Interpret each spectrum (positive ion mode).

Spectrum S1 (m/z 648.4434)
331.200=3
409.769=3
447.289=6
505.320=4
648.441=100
Ion formula probably C39H63NNaO3S+. A better scan would help confirm this. RT = 11.4 min

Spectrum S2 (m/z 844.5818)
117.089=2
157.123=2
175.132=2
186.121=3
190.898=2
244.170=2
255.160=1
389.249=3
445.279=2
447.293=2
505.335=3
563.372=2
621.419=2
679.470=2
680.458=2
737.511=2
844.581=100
Ion formula probably C47H84NNaO8P+. Another ion of the same compound would help confirm this. RT = 10.6 min

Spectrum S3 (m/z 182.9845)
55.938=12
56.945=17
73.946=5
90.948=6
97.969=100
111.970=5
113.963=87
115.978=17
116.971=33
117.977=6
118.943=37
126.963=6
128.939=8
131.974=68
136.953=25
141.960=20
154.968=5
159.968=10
Reads as inorganic or metal-containing ion. RT = 13.4 min

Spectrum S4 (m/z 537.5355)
281.297=12
282.280=100 C18H36NO+
283.283=18
299.305=23 C18H39N2O+
537.537=4 C34H69N2O2+ (precursor)
Tentatively N-[2-(hexadecanoylamino)ethyl]hexadecanamide, CCCCCCCCCCCCCCCC(=O)NCCNC(=O)CCCCCCCCCCCCCCC or a related isomer (C34H68N2O2, [M+H]+). A better scan would help confirm this. RT = 12.0 min.
Candidates for C34H68N2O2 [M+H]+, with the chance of each: N-[2-(hexadecanoylamino)ethyl]hexadecanamide, CCCCCCCCCCCCCCCC(=O)NCCNC(=O)CCCCCCCCCCCCCCC (69%); not listed (31%)

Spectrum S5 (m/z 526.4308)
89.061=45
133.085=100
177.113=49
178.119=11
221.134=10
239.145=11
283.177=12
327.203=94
Ion formula C27H60NO8+; adduct and structure open. A better scan would help confirm this. RT = 8.1 min

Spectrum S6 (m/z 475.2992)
147.116=4 C11H15+
175.016=5 C6H8O4P+
251.047=84 C12H12O4P+
252.050=14
307.108=100
308.111=13
363.172=93 C20H28O4P+
364.174=20
365.183=10
419.236=8 C24H36O4P+ (loss of C4H8)
Ion C28H44O4P+, likely [M+H]+ of C28H43O4P; structure open. RT = 8.3 min.
Candidates for C28H43O4P [M+H]+, with the chance of each: bis(2,4-ditert-butylphenyl) hydrogen phosphate, CC(C)(C)c1ccc(OP(=O)(O)Oc2ccc(C(C)(C)C)cc2C(C)(C)C)c(C(C)(C)C)c1 (30%); bis(2,6-ditert-butylphenyl) hydrogen phosphate, CC(C)(C)c1cccc(C(C)(C)C)c1OP(=O)(O)Oc1c(C(C)(C)C)cccc1C(C)(C)C (7%); CC(C)(C)CC(C)(C)c1ccc(OP(=O)(O)Oc2ccc(C(C)(C)CC(C)(C)C)cc2)cc1 (4%); bis(3,5-ditert-butylphenyl) hydrogen phosphate, CC(C)(C)c1cc(OP(=O)(O)Oc2cc(C(C)(C)C)cc(C(C)(C)C)c2)cc(C(C)(C)C)c1 (3%); not listed (56%)

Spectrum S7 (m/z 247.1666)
107.061=7 C6H7N2+
124.087=100 C6H10N3+
125.089=7
148.086=26 C8H10N3+ (loss of C4H9N3)
165.114=14 C8H13N4+ (loss of C4H6N2)
Ion formula probably C12H19N6+. RT = 13.1 min

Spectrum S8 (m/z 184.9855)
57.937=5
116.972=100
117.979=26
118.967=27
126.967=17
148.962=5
Reads as inorganic or metal-containing ion. RT = 11.4 min

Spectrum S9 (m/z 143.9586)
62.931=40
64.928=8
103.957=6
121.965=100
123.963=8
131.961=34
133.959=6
Reads as inorganic or metal-containing ion. RT = 12.5 min

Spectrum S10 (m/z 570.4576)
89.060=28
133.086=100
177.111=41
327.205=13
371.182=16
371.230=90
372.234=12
Ion formula probably C29H64NO9+. A better scan would help confirm this. RT = 8.1 min

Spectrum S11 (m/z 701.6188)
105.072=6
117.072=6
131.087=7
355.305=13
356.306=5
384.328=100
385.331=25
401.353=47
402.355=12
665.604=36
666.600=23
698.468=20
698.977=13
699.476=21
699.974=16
Ion formula probably C44H81N2O4+. A better scan would help confirm this. RT = 9.6 min

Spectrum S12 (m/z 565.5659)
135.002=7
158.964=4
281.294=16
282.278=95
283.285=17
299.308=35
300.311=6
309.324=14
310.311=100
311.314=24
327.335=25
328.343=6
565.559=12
Ion formula C36H73N2O2+; adduct and structure open. A better scan would help confirm this. RT = 13.1 min

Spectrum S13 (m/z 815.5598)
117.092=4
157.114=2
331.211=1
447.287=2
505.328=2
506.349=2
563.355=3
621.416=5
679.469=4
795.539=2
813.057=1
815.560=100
Ion formula probably C48H80O8P+. Another ion of the same compound would help confirm this. RT = 10.3 min

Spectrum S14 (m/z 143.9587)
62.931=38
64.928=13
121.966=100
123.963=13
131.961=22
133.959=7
Reads as inorganic or metal-containing ion. RT = 12.0 min

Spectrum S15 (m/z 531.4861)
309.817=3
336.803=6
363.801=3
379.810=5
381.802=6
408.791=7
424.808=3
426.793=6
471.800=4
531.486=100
Ion formula C32H64N2NaO2+; adduct and structure open. Another ion of the same compound would help confirm this. RT = 11.2 min

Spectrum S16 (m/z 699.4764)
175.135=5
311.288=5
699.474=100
Ion formula probably C39H70O8P+. The selected precursor is its M+2 isotope peak. RT = 9.5 min

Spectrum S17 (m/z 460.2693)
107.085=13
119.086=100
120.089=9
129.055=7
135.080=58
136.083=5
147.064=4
Fragments with one fitting formula: 119.086 C9H11+, 107.085 C8H11+. Formula: undetermined. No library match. RT = 6.3 min

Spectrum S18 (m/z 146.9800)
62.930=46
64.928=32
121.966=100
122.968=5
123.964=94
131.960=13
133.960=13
Reads as inorganic or metal-containing ion. RT = 13.1 min

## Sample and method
Source given for the study: food metagenome
MS platform: maXis
Run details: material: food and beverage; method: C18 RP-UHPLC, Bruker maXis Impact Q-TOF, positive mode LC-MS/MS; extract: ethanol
Project: Global Foodomics dataset 3500
Repository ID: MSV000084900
